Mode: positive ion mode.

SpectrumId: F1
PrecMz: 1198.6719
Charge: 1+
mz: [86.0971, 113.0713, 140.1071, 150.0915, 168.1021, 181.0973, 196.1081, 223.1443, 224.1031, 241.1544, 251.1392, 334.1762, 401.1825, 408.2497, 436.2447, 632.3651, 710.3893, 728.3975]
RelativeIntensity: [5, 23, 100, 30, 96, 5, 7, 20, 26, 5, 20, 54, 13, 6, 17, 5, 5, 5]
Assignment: No annotation. Eluted at 4.6 min.

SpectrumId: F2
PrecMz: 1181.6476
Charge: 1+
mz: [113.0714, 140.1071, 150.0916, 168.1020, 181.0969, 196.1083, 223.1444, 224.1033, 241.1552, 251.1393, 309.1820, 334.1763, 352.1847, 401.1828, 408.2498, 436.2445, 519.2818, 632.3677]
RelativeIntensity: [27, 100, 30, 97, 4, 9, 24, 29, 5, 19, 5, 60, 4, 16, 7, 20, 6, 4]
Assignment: No confident match or formula. Eluted at 4.6 min.

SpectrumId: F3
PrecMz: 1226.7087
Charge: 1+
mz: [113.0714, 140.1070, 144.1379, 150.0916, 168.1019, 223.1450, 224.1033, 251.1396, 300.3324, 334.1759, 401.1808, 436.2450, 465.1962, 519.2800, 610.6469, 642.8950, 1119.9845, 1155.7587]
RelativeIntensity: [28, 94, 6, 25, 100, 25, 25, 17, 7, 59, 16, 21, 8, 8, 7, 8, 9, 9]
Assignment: Not annotated. Eluted at 4.6 min.

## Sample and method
Sample origin: Stachytarpheta cayennensis
MS platform: Q Exactive
Material: plant
Method: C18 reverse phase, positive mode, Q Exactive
Latitude and longitude as deposited: 21.65 N, 158.07 W
Extract: methanol-water (4:1)
Data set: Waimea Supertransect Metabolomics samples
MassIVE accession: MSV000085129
